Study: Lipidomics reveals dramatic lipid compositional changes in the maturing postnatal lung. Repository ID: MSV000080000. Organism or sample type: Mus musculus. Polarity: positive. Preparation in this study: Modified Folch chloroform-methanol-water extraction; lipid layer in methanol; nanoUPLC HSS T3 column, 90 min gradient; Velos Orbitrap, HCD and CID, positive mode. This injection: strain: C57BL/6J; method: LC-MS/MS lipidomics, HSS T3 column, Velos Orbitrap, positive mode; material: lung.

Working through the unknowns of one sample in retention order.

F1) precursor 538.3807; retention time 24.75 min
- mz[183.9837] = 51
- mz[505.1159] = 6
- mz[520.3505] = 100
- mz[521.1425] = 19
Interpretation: Tentative composition C27H57NO7P+. A better scan would help confirm this.

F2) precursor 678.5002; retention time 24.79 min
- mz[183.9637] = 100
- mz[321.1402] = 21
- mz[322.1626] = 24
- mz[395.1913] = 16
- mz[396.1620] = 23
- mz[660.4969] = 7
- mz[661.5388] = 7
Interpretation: Tentative composition C36H73NO8P+.
Fragment ions: 322.1626 C17H24NO5+; 183.9637 C2H3NO7P+

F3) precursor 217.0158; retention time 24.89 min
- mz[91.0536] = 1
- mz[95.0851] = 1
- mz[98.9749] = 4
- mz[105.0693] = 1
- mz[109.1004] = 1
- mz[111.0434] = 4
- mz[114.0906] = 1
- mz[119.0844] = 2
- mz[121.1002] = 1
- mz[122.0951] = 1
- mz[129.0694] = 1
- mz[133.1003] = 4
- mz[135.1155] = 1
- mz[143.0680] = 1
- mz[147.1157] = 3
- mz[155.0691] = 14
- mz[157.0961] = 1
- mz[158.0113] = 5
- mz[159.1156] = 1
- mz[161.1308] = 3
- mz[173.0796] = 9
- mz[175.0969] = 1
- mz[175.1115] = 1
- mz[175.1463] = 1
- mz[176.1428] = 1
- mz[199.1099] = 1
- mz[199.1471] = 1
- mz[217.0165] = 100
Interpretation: Fragments with one fitting formula: 111.0434 C6H7O2+, 91.0536 C7H7+.

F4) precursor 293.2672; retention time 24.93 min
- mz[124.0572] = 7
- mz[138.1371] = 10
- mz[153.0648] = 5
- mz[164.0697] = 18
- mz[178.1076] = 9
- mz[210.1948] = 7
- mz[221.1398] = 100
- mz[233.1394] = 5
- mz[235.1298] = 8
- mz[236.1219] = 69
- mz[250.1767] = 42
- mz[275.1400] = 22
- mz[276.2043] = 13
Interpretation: The ion is C17H33N4+. A better scan would help confirm this. Much of the strong signal is not assigned to this ion.

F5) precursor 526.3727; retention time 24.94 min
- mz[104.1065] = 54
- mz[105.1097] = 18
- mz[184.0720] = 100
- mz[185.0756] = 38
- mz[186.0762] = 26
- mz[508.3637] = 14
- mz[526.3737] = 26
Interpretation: Tentative composition C26H55NO7P+. What was isolated is the M+2 isotope of that ion.

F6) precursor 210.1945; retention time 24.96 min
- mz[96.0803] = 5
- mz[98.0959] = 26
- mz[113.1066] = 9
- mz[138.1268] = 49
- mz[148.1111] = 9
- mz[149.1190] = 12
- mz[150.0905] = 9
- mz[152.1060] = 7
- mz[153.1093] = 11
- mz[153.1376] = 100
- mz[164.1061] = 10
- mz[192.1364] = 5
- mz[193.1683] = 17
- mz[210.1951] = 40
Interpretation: C12H24N3+; most likely C12H23N3 as [M+H]+. No structure assigned.
Fragment ions: 210.1951 C12H24N3+ precursor; 193.1683 C12H21N2+ loss of NH3; 153.1376 C9H17N2+ loss of C3H7N; 149.1190 C10H15N+•; 138.1268 C9H16N+ loss of C3H8N2; 113.1066 C6H13N2+ loss of C6H11N; 98.0959 C6H12N+; 96.0803 C6H10N+

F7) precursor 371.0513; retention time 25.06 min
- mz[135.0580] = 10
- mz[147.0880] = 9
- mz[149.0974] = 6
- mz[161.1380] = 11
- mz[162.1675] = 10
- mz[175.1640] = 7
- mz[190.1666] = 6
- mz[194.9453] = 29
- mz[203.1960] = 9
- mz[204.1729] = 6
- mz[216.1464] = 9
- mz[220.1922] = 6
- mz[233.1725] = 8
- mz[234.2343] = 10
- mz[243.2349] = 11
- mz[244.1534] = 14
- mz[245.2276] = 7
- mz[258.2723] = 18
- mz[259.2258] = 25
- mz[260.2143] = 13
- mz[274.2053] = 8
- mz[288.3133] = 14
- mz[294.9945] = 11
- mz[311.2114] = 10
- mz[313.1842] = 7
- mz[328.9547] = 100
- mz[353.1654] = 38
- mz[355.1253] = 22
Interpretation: Reads as metal adduct ion. A better scan would help confirm this.

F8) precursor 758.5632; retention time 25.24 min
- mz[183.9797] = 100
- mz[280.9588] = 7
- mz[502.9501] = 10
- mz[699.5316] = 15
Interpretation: Tentative composition C42H81NO8P+. A better scan would help confirm this.

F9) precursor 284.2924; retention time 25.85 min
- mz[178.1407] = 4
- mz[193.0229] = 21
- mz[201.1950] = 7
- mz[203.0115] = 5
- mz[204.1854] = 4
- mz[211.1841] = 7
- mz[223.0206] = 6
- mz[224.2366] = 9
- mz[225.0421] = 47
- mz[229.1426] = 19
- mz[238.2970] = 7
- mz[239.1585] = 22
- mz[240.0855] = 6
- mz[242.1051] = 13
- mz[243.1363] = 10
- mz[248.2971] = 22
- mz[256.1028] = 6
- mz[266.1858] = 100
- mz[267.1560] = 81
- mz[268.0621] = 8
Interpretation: Tentative composition C18H38NO+. Much of the strong signal is not assigned to this ion.

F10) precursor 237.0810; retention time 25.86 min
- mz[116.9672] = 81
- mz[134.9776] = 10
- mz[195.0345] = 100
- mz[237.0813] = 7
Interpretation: Probably not a sample metabolite as such: calcium adduct ion, CaC8H21O3S+.

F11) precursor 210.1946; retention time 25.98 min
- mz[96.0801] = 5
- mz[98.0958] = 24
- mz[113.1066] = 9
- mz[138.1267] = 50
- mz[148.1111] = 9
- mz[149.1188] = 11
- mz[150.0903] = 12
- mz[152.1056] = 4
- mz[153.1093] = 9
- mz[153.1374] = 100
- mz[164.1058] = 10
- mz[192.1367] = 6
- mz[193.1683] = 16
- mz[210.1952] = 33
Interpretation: C12H24N3+; most likely C12H23N3 as [M+H]+. No structure assigned.
Fragment ions: 210.1952 C12H24N3+ precursor; 193.1683 C12H21N2+ loss of NH3; 153.1374 C9H17N2+ loss of C3H7N; 149.1188 C10H15N+•; 138.1267 C9H16N+ loss of C3H8N2; 113.1066 C6H13N2+ loss of C6H11N; 98.0958 C6H12N+; 96.0801 C6H10N+

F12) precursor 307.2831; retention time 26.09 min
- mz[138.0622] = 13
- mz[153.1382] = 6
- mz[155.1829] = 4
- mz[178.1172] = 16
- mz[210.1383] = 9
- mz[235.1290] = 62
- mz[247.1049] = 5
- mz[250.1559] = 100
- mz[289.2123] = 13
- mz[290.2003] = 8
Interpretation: The ion is C18H35N4+. A better scan would help confirm this. Much of the strong signal is not assigned to this ion.

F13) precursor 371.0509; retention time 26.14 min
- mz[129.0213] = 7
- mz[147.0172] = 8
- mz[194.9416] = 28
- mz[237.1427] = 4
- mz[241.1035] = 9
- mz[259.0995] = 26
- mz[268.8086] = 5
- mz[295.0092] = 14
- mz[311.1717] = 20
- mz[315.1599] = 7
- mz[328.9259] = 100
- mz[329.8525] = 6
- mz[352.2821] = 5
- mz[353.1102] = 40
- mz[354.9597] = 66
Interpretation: Reads as metal adduct ion. A better scan would help confirm this.

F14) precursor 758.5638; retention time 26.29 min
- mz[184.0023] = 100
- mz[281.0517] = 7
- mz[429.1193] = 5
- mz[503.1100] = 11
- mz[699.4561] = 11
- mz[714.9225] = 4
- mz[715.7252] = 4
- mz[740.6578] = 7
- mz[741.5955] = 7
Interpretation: A weak lead: PC 34:2, C42H80NO8P, [M+H]+.

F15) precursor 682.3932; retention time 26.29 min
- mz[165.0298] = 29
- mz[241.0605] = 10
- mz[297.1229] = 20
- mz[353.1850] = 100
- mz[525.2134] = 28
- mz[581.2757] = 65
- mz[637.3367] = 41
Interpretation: Precursor loses C2H7N to 637.3367.

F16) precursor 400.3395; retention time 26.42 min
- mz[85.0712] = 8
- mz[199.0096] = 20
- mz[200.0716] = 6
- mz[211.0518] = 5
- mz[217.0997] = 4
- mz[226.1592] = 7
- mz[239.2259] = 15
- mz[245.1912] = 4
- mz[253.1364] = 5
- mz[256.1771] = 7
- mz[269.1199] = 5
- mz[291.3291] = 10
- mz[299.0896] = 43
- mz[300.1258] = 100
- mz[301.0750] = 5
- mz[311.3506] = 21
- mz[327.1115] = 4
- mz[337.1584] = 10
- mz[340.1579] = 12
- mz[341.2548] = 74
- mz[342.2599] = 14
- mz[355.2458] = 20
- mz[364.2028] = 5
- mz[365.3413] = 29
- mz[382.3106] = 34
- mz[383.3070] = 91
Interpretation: The ion is C23H46NO4+. A better scan would help confirm this. Much of the strong signal is not assigned to this ion.

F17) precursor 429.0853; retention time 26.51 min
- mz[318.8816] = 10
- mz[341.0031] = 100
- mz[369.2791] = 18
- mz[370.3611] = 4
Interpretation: Reads as siloxane background ion. A better scan would help confirm this.

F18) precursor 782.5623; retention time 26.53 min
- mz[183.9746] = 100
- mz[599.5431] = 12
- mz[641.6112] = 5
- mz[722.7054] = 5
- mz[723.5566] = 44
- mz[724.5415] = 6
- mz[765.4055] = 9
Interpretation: Likely the lipid PC 36:4 (C44H80NO8P, [M+H]+).

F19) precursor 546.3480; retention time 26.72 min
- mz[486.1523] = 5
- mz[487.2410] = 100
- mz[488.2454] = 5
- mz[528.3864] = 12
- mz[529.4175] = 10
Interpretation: Tentative composition C26H54NNaO7P+. Much of the strong signal is not assigned to this ion.
